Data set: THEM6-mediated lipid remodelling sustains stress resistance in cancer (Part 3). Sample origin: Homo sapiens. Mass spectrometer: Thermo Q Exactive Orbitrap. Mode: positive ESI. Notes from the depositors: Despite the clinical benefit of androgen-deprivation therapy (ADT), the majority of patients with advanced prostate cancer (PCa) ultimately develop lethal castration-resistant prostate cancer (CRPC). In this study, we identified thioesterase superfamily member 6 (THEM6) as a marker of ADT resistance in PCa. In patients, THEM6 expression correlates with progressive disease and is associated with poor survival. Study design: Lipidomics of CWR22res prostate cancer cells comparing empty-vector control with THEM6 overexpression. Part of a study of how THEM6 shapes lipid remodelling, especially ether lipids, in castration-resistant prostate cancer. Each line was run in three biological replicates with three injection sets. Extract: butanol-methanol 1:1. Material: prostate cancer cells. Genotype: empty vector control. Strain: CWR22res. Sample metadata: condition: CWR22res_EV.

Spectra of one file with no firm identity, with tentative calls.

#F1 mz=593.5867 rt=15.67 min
85.1008:999[C6H13+] 57.0703:783[C4H9+] 71.0855:732[C5H11+] 100.0015:680 96.1266:595
Ion formula probably C39H77O3+.

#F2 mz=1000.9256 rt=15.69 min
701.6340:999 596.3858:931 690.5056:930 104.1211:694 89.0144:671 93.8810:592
Ion formula probably C64H122NO6+. Some main peaks are unassigned, so the spectrum may be mixed.

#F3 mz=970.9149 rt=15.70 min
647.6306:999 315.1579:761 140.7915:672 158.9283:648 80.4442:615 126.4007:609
Ion formula probably C63H120NO5+.
